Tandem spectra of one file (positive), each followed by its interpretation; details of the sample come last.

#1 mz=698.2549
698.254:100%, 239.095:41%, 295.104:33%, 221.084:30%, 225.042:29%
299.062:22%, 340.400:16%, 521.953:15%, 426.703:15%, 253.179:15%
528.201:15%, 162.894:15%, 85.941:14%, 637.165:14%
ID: Reads as siloxane background ion. A better scan would help confirm this. Eluted at 1559 s. Collision energy 21.

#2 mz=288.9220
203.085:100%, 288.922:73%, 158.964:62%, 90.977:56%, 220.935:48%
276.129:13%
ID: Reads as inorganic or metal-containing ion. Eluted at 1560 s. Collision energy 21.

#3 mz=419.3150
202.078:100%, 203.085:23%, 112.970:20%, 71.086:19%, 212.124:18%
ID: Tentative composition C26H43O4+. A better scan would help confirm this. The spectrum may be mixed. Eluted at 1555 s. Collision energy 21.

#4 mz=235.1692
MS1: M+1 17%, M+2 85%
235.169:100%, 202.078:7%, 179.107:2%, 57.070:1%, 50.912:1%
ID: Tentative composition C15H23O2+. Eluted at 1556 s. Collision energy 21.

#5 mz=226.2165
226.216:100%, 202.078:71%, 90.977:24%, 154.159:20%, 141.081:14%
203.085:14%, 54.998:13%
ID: Tentative composition C14H28NO+. A better scan would help confirm this. Eluted at 1557 s. Collision energy 21.

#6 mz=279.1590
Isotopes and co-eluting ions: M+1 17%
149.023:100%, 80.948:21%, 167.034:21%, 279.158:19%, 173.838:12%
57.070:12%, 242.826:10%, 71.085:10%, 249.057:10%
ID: [M+H]+ of C16H22O4; best candidate, uncertain: MEHP, CCCCC(CC)COC(=O)c1ccccc1C(=O)O. Class: Benzene and substituted derivatives. Eluted at 1560 s. Collision energy 21.
Candidates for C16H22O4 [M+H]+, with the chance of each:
65% MEHP, CCCCC(CC)COC(=O)c1ccccc1C(=O)O
4% Octyl hydrogen phthalate, CCCCCCCCOC(=O)c1ccccc1C(=O)O
31% other
Peak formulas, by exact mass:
m/z 57.070 C4H9+
m/z 71.085 C5H11+
m/z 149.023 C8H5O3+
m/z 167.034 C8H7O4+
m/z 279.158 C16H23O4+ precursor

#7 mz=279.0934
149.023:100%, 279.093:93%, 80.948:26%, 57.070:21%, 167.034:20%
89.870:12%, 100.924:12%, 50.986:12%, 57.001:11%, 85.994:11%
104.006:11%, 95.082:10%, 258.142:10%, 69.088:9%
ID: Tentative composition C18H16OP+. This spectrum alone may not be enough to confirm it. Some main peaks are unassigned, so the spectrum may be mixed. The spectrum may be mixed. Eluted at 1558 s. Collision energy 21.

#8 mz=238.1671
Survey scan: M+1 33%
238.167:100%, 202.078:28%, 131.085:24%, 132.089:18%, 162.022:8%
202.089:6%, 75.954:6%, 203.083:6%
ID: The ion is C18H21+. The selected precursor is its M+1 isotope peak. Eluted at 1555 s. Collision energy 21.

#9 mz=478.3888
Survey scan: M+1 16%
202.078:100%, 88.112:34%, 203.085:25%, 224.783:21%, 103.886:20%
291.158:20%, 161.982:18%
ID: Tentative composition C29H52NO4+. Eluted at 1556 s. Collision energy 21.

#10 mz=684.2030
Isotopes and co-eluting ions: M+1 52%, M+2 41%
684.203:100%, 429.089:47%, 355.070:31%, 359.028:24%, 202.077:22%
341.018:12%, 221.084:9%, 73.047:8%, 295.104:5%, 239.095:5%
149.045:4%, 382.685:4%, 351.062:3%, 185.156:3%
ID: Reads as siloxane background ion. Eluted at 1556 s. Collision energy 21.

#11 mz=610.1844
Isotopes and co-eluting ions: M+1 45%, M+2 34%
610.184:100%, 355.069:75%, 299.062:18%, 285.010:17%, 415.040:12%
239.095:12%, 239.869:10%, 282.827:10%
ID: Reads as siloxane background ion. Eluted at 1559 s. Collision energy 21.

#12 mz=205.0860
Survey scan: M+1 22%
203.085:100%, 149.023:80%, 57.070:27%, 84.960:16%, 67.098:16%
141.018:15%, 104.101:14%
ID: Tentative composition C12H13O3+. Eluted at 1558 s. Collision energy 21.

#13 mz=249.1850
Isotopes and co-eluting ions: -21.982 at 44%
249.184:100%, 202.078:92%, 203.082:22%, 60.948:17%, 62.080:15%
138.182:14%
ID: Tentative composition C16H25O2+. Some main peaks are unassigned, so the spectrum may be mixed. Eluted at 1557 s. Collision energy 21.

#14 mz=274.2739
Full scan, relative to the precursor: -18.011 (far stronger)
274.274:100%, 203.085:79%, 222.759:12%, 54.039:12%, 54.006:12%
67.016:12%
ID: Tentative composition C16H36NO2+. Some main peaks are unassigned, so the spectrum may be mixed. Eluted at 1559 s. Collision energy 21.

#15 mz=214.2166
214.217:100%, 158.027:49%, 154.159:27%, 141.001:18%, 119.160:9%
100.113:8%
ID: Tentative composition C13H28NO+. The spectrum may be mixed. Eluted at 1558 s. Collision energy 21.

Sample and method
Sample origin: Homo sapiens; human cytomegalovirus
MS platform: Thermo Orbitrap Exploris 240
Study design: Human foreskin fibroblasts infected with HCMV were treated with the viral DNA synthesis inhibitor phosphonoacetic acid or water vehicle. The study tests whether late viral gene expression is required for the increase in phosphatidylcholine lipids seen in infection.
Time: 72 hours post infection
Material: cultured primary fibroblast cells
Strain: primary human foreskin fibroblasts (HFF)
Method: positive mode, reversed phase C18
Treatment: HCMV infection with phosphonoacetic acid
Dose: 100 ug/mL
Dataset: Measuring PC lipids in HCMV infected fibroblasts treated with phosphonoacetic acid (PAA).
